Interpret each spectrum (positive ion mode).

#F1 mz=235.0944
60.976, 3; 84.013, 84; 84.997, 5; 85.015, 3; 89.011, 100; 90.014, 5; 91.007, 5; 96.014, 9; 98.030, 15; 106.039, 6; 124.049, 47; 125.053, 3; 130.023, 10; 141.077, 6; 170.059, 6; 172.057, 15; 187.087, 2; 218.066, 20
Mass differences fit NH3 to 218.066. By mass alone: 141.077 C5H9N4O+. Retention time: 32 s.

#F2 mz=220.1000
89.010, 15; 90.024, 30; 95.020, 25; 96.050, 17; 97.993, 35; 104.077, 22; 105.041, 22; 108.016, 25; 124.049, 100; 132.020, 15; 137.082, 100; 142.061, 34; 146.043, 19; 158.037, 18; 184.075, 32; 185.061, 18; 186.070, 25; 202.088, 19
Mass differences fit H2O + NH3 to 185.061. Retention time: 40 s.

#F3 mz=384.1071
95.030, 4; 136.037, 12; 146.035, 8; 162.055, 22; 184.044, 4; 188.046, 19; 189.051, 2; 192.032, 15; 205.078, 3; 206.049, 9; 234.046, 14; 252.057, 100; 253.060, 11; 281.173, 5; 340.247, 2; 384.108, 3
Not annotated. Retention time: 45 s.

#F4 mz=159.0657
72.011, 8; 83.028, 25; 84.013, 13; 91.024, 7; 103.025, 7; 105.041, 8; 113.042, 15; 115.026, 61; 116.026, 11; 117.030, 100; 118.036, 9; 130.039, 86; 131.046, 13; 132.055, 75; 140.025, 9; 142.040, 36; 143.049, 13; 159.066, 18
Mass differences fit HCN to 132.055. By mass alone: 132.055 C7H6N3+. Retention time: 47 s.

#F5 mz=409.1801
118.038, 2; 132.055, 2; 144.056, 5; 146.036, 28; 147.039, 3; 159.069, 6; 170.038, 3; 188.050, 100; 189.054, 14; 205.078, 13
Unknown. Retention time: 48 s.

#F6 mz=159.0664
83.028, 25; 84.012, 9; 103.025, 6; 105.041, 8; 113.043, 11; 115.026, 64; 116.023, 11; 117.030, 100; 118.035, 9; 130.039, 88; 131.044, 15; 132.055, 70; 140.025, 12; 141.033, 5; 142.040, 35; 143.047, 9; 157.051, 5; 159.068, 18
Mass differences fit NH3 to 142.040, HCN to 132.055. By mass alone: 132.055 C7H6N3+. Retention time: 49 s.

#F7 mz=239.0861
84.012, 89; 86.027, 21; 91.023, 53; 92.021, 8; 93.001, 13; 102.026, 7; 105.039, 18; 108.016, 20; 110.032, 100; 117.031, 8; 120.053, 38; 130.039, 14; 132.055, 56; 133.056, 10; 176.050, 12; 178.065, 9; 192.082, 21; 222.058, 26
Mass differences fit NH3 to 222.058. Retention time: 60 s.

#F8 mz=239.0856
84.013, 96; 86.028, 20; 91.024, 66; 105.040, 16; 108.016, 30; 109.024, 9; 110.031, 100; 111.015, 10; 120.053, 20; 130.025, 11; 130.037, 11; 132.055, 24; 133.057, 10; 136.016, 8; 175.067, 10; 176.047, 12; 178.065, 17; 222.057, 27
Mass differences fit NH3 to 222.057. Retention time: 63 s.

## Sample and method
Organism or sample type: Chlorophyllum brunneum
Mass spectrometer: impact HD
Sample metadata: setting: wild collected, mushroom festival, rural; material: mushroom fruiting body tissue; extract: methanol
Dataset: Mount Pisgah Mushrooms 2019 Samples
Keywords: Mushrooms, Mount Pisgah
